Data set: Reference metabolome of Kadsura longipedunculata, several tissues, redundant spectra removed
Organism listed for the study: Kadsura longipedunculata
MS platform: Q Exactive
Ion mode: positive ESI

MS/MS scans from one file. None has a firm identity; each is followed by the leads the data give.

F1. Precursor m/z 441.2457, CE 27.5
{441.246, 100} "C21H38NaO8+ precursor", {203.053, 6} "C6H12NaO6+", {165.091, 3} "C10H13O2+", {151.076, 3} "C9H11O2+", {147.044, 3} "C9H7O2+", {81.070, 2} "C6H9+", {95.086, 2} "C7H11+", {107.086, 2} "C8H11+", {85.029, 2} "C4H5O2+", {91.055, 1} "C7H7+", {67.055, 1} "C5H7+", {191.107, 1} "C12H15O2+", {109.101, 1} "C8H13+", {261.183, 1} "C15H26NaO2+ (C6H12O6 lost)", {220.103, 1}, {93.070, 1} "C7H9+", {105.070, 1} "C8H9+", {119.049, 1} "C8H7O+", {69.070, 1} "C5H9+", {79.055, 1} "C6H7+", {98.976, 1}, {145.101, 1} "C11H13+"
-> Tentative composition C21H38NaO8+.

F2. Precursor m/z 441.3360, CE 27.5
{177.091, 100} "C11H13O2+", {151.075, 72} "C9H11O2+", {191.106, 64} "C12H15O2+", {165.091, 62} "C10H13O2+", {81.070, 48} "C6H9+", {145.065, 46} "C10H9O+", {95.086, 44} "C7H11+", {203.106, 43} "C13H15O2+", {205.122, 42} "C13H17O2+", {367.227, 34}, {231.138, 34} "C15H19O2+", {109.101, 33} "C8H13+", {189.091, 29} "C12H13O2+", {67.055, 28} "C5H7+", {93.070, 24} "C7H9+", {441.335, 23} "C29H45O3+ precursor", {107.086, 21} "C8H11+", {245.153, 21} "C16H21O2+ (C13H24O lost)", {55.055, 20} "C4H7+", {105.070, 20} "C8H9+", {79.055, 20} "C6H7+", {349.216, 19}
-> Tentatively Vatiquinone, CC(C)=CCCC(C)=CCCC(C)=CCCC(C)(O)CCC1=C(C)C(=O)C(C)=C(C)C1=O (C29H44O3, [M+H]+).
Ranked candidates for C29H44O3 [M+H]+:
- Vatiquinone, CC(C)=CCCC(C)=CCCC(C)=CCCC(C)(O)CCC1=C(C)C(=O)C(C)=C(C)C1=O 0.69
- CC(C)=CCCC(C)=CCCC(C)=CCCC1(C)CCc2c(CO)c(O)c(C)c(C)c2O1 0.05
- not listed 0.26

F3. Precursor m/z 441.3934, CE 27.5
{441.394, 100} "C27H53O4+ precursor", {69.071, 82} "C5H9+", {55.055, 74} "C4H7+", {57.071, 69} "C4H9+", {83.086, 53} "C6H11+", {71.086, 39} "C5H11+", {97.102, 37} "C7H13+", {81.071, 36} "C6H9+", {95.086, 34} "C7H11+", {67.055, 26} "C5H7+", {57.034, 24} "C3H5O+", {85.102, 24} "C6H13+", {349.345, 18} "C24H45O+ (C3H8O3 lost)", {109.102, 16} "C8H13+", {93.070, 15} "C7H9+", {121.101, 15} "C9H13+", {423.384, 15} "C27H51O3+ (H2O lost)", {135.117, 14} "C10H15+", {107.086, 14} "C8H11+", {97.065, 13} "C6H9O+", {149.133, 12} "C11H17+", {111.117, 11} "C8H15+"
-> Tentatively the lipid MG 24:1 (C27H52O4, [M+H]+).

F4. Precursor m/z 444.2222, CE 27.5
{247.133, 100} "C15H19O3+ (C6H15NO6 lost)", {107.049, 89} "C7H7O+", {187.112, 56} "C13H15O+", {229.122, 45} "C15H17O2+", {359.029, 43}, {79.054, 35} "C6H7+", {265.143, 34} "C15H21O4+ (C6H13NO5 lost)", {201.127, 30} "C14H17O+", {219.240, 29}, {421.692, 29}, {115.065, 29}, {61.934, 27}, {173.095, 26} "C12H13O+"
-> Ion C21H34NO9+, likely [M+NH4]+ of C21H30O9; structure open.

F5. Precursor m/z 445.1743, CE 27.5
{170.063, 100} "C8H12NOS+", {137.083, 37} "C8H11NO+•", {224.074, 12} "C11H14NO2S+", {196.079, 10} "C10H14NOS+", {138.091, 9} "C8H12NO+", {316.132, 7} "C13H22N3O4S+ (C5H7NO3 lost)", {91.058, 7} "C4H11S+", {84.045, 6} "C4H6NO+", {122.060, 6} "C7H8NO+", {231.043, 6}, {241.100, 6} "C11H17N2O2S+", {359.029, 5}, {177.033, 5}, {152.053, 4} "C8H10NS+", {130.050, 4}, {167.056, 3}, {171.066, 2}, {73.047, 2}
-> Ion C18H29N4O7S+, likely [M+H]+ of C18H28N4O7S; structure open.
Ranked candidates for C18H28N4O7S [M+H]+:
- NC(CCC(=O)NC(CSC1CCN2CC=C(CO)C12)C(=O)NCC(=O)O)C(=O)O 0.20
- not listed 0.80

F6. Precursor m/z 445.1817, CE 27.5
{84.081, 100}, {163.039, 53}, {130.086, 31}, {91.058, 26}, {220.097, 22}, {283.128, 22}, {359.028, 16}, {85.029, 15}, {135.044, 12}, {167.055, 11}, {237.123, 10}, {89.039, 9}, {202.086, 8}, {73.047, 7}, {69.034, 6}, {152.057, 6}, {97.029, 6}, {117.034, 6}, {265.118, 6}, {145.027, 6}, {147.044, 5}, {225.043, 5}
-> Formula candidates: C19H29N2O10+ 0.26. Losses from the precursor: C6H10O5 to 283.128. Low-mass fragments fit 130.086 C6H12NO2+, 97.029 C5H5O2+, 89.039 C7H5+, 85.029 C4H5O2+, 84.081 C5H10N+.

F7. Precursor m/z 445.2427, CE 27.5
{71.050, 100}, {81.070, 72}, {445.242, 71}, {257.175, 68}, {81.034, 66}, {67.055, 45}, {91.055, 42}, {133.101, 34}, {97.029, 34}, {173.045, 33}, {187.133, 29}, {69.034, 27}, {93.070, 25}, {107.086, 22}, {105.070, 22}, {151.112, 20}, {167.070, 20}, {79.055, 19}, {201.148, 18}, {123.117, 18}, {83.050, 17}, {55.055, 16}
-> Low-mass fragments fit 173.045 C7H9O5+, 151.112 C10H15O+, 133.101 C10H13+, 123.117 C9H15+, 107.086 C8H11+, 105.070 C8H9+, 97.029 C5H5O2+, 93.070 C7H9+, 91.055 C7H7+, 81.070 C6H9+.

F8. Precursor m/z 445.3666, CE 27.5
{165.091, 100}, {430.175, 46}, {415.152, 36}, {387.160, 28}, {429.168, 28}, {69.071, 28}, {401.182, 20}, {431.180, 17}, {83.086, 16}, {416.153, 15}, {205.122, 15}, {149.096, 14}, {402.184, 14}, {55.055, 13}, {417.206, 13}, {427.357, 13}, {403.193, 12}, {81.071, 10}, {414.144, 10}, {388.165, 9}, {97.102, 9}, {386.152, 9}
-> Tentative composition C29H49O3+.

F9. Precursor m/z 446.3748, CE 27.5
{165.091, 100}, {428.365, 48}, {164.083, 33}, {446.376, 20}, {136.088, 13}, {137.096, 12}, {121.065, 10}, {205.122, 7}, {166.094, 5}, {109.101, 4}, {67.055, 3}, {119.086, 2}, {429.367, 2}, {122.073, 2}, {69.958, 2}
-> Formula candidates: C27H48N3O2+ 0.64. Top candidate: [M+H]+ of C27H47N3O2. If C27H48N3O2+: assigned ions: 428.365 C27H46N3O+, 205.122 C13H17O2+, 165.091 C10H13O2+, 137.096 C9H13O+, 121.065 C8H9O+, 109.101 C8H13+. Losses from the precursor: H2O to 428.365.

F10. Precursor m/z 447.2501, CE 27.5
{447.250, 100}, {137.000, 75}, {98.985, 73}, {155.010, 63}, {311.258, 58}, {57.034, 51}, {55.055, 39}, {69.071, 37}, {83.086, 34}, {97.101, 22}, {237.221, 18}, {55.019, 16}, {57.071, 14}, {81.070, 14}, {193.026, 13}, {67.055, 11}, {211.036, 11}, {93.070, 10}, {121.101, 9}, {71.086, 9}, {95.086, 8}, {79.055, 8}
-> Formula candidates: C22H40O7P+ 0.29. Low-mass fragments fit 121.101 C9H13+, 97.101 C7H13+, 95.086 C7H11+, 93.070 C7H9+, 83.086 C6H11+, 81.070 C6H9+.

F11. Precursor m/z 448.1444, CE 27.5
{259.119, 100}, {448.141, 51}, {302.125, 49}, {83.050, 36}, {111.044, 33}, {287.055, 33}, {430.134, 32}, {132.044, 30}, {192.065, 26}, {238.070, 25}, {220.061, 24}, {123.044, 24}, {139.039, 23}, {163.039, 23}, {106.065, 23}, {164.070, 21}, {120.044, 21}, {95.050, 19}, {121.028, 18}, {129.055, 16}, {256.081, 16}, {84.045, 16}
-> Losses from the precursor: H2O to 430.134. Low-mass fragments fit 139.039 C7H7O3+, 129.055 C6H9O3+, 111.044 C6H7O2+, 106.065 C7H8N+, 95.050 C6H7O+, 84.045 C4H6NO+, 83.050 C5H7O+.

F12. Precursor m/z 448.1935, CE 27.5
{448.193, 100} "C19H26N7O6+ precursor", {259.119, 88} "C13H15N4O2+ (C6H11N3O4 lost)", {302.124, 38} "C14H16N5O3+ (C5H10N2O3 lost)", {132.044, 25} "C8H6NO+", {406.172, 16} "C18H24N5O6+ (CH2N2 lost)", {202.097, 16} "C11H12N3O+", {120.045, 15} "C7H6NO+", {230.092, 12} "C12H12N3O2+", {126.066, 11} "C5H8N3O+", {134.060, 10} "C8H8NO+", {301.140, 10}, {151.061, 10} "C6H7N4O+", {111.056, 8} "C5H7N2O+", {106.065, 7} "C7H8N+", {257.103, 6} "C13H13N4O2+ (C6H13N3O4 lost)", {232.108, 5} "C12H14N3O2+", {284.113, 5}, {287.054, 5}, {216.113, 4} "C12H14N3O+", {242.092, 4} "C13H12N3O2+", {168.088, 4}, {105.034, 3}
-> Tentatively NC1=NC2NCC(CNc3ccc(C(=O)NC(CCC(=O)O)C(=O)O)cc3)NC2C(=O)N1 (C19H25N7O6, [M+H]+).
Ranked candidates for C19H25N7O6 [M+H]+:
- NC1=NC2NCC(CNc3ccc(C(=O)NC(CCC(=O)O)C(=O)O)cc3)NC2C(=O)N1 0.57
- not listed 0.43

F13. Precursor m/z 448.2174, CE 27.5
{85.029, 100} "C4H5O2+", {71.050, 67} "C4H7O+", {129.055, 48} "C6H9O3+", {147.065, 27} "C6H11O4+", {303.050, 10}, {57.034, 8} "C3H5O+", {145.050, 8} "C6H9O4+", {83.050, 7} "C5H7O+", {164.091, 7} "C6H14NO4+", {127.039, 6} "C6H7O3+", {75.045, 5} "C3H7O2+", {111.044, 5} "C6H7O2+", {97.029, 5} "C5H5O2+", {69.034, 4} "C4H5O+", {255.088, 3}, {163.060, 2}, {73.029, 2}, {87.045, 2}, {309.118, 2}
-> [M+NH4]+ of C20H30O10; a weak lead is CC1OC(OC2C(O)C(CO)OC(OCCc3ccccc3)C2O)C(O)C(O)C1O or something close to it.
Ranked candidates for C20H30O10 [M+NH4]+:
- 2-Phenylethyl D-rutinoside, CC1OC(OCC2OC(OCCc3ccccc3)C(O)C(O)C2O)C(O)C(O)C1O 0.30
- CC1OC(OC2C(O)C(CO)OC(OCCc3ccccc3)C2O)C(O)C(O)C1O 0.05
- CC1OC(OC2C(OCCc3ccccc3)OC(CO)C(O)C2O)C(O)C(O)C1O 0.04
- not listed 0.61

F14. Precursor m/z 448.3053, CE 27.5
{448.305, 100} "C26H42NO5+ precursor", {219.065, 87} "C12H11O4+", {256.263, 57} "C16H34NO+ (C10H8O4 lost)", {175.039, 52} "C10H7O3+", {147.044, 24} "C9H7O2+", {88.076, 23} "C4H10NO+", {70.066, 18} "C4H8N+", {102.092, 17} "C5H12NO+", {180.042, 10} "C9H8O4+•", {132.021, 9}, {136.015, 8}, {57.071, 8} "C4H9+", {67.055, 6} "C5H7+", {93.070, 5} "C7H9+", {81.070, 5} "C6H9+", {107.086, 4} "C8H11+", {79.055, 4} "C6H7+", {91.055, 4} "C7H7+", {119.049, 3}, {71.086, 3}, {135.117, 3}, {95.086, 3}
-> Tentative composition C26H42NO5+.

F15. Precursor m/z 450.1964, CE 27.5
{133.049, 100} "C5H9O4+", {115.039, 99} "C5H7O3+", {69.034, 97} "C4H5O+", {85.029, 84} "C4H5O2+", {97.029, 80} "C5H5O2+", {87.045, 65} "C4H7O2+", {121.065, 52} "C8H9O+", {145.065, 39} "C10H9O+", {163.075, 27} "C10H11O2+", {217.086, 24} "C13H13O3+", {57.034, 22} "C3H5O+", {150.076, 20} "C5H12NO4+", {145.050, 20} "C6H9O4+", {252.979, 19}, {175.075, 18} "C11H11O2+", {107.050, 18} "C7H7O+", {187.075, 16} "C12H11O2+", {127.039, 16} "C6H7O3+", {288.058, 16}, {205.085, 16} "C12H13O3+", {163.039, 14} "C9H7O3+", {177.055, 10} "C10H9O3+"
-> Likely osmanthuside H, OCC1(O)COC(OCC2OC(OCCc3ccc(O)cc3)C(O)C(O)C2O)C1O or a close isomer (C19H28O11, [M+NH4]+).

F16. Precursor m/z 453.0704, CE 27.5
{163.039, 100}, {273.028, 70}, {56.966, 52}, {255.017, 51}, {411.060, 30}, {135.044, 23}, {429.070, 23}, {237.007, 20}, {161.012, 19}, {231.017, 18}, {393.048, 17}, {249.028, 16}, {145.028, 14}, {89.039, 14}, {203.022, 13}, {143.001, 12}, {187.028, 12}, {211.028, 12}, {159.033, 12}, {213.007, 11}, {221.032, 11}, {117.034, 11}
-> Likely calcium adduct ion: CaC18H21O11+.

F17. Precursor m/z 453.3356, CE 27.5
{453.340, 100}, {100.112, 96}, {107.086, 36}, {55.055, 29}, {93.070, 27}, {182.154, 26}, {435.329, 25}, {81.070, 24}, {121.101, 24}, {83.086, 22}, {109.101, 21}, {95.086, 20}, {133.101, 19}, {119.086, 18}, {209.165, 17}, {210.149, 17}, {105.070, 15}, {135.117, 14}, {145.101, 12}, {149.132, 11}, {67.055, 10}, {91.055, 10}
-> Low-mass fragments fit 149.132 C11H17+, 145.101 C11H13+, 135.117 C10H15+, 133.101 C10H13+, 121.101 C9H13+, 119.086 C9H11+, 109.101 C8H13+, 107.086 C8H11+, 105.070 C8H9+, 100.112 C6H14N+, 95.086 C7H11+, 93.070 C7H9+, 83.086 C6H11+, 81.070 C6H9+.

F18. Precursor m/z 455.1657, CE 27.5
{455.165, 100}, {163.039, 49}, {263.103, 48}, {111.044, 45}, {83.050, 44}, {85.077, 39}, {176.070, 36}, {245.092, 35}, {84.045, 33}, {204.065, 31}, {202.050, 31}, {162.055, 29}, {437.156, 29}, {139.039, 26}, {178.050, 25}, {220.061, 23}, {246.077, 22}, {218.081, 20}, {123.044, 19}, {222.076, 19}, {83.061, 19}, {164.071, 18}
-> Formula candidates: C20H27N2O10+ 0.82. Top candidate: [M+H]+ of C20H26N2O10. If C20H27N2O10+: peaks explained: 437.156 C20H25N2O9+, 263.103 C13H15N2O4+, 246.077 C13H12NO4+, 245.092 C13H13N2O3+, 222.076 C11H12NO4+, 220.061 C11H10NO4+, 218.081 C12H12NO3+, 204.065 C11H10NO3+, 202.050 C11H8NO3+, 178.050 C9H8NO3+, 176.070 C10H10NO2+, 164.071 C9H10NO2+, 163.039 C9H7O3+, 162.055 C9H8NO2+, 139.039 C7H7O3+, 123.044 C7H7O2+, 111.044 C6H7O2+, 85.077 C4H9N2+, 84.045 C4H6NO+, 83.061 C4H7N2+, 83.050 C5H7O+. Losses from the precursor: H2O to 437.156.

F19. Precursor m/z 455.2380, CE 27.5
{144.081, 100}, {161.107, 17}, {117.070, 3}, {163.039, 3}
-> Formula candidates: C22H35N2O8+ 0.66. If C22H35N2O8+: fragment formulas: 161.107 C10H13N2+, 144.081 C10H10N+.

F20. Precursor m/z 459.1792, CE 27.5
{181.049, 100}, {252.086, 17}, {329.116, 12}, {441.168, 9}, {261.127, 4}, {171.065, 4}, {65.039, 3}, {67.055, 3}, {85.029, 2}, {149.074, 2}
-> Formula candidates: C20H31N2O8S+ 0.77. Top candidate: [M+H]+ of C20H30N2O8S. If C20H31N2O8S+: fragments: 441.168 C20H29N2O7S+, 329.116 C14H21N2O5S+, 252.086 C12H14NO5+, 181.049 C9H9O4+.

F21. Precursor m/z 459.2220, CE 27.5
{109.101, 100} "C8H13+", {135.117, 95} "C10H15+", {165.091, 63} "C10H13O2+", {193.159, 58} "C13H21O+", {211.169, 48} "C13H23O2+", {175.148, 42} "C13H19+", {95.086, 39} "C7H11+", {119.086, 39} "C9H11+", {67.055, 28} "C5H7+", {81.071, 28} "C6H9+", {107.086, 26} "C8H11+", {93.070, 19} "C7H9+", {133.101, 19} "C10H13+", {151.075, 19} "C9H11O2+", {123.080, 18} "C8H11O+", {105.070, 17} "C8H9+", {69.071, 16} "C5H9+", {137.096, 16} "C9H13O+", {69.034, 16} "C4H5O+", {121.101, 15} "C9H13+", {79.055, 11} "C6H7+", {83.050, 11} "C5H7O+"
-> [M+H]+ of C22H34O10; a weak lead is CC1=CC(=O)CC(C)(C)C1CCC(C)OC1OC(COC(=O)CC(=O)O)C(O)C(O)C1O or something close to it. Class: Fatty Acyls.
Ranked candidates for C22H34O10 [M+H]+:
- CC1=CC(=O)CC(C)(C)C1CCC(C)OC1OC(COC(=O)CC(=O)O)C(O)C(O)C1O 0.38
- not listed 0.62

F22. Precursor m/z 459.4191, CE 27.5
{95.086, 100} "C7H11+", {109.101, 59} "C8H13+", {81.071, 47} "C6H9+", {191.179, 43} "C14H23+", {121.101, 36} "C9H13+", {107.086, 32} "C8H11+", {123.117, 32} "C9H15+", {69.071, 29} "C5H9+", {459.420, 27} "C31H55O2+ precursor", {67.055, 27} "C5H7+", {135.117, 26} "C10H15+", {93.070, 24} "C7H9+", {99.081, 17} "C6H11O+", {55.055, 17} "C4H7+", {441.408, 14} "C31H53O+ (H2O lost)", {83.086, 14} "C6H11+", {149.132, 12} "C11H17+", {105.070, 11} "C8H9+", {113.096, 10} "C7H13O+", {133.101, 10} "C10H13+", {119.086, 10} "C9H11+", {79.055, 10} "C6H7+"
-> Ion C31H55O2+, likely [M+H]+ of C31H54O2; structure open.
Ranked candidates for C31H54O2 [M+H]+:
- CC(C)(CO)C1CCC2(C)CCC3(C)C(CCC4C5(C)CCC(O)C(C)(C)C5CCC43C)C12 0.24
- CC1(C)CCC2=CCC3C4(C)CCC(O)C(C)(C)C4CCC3(C)C2(C)CCC(C)(CO)CC1 0.04
- not listed 0.72
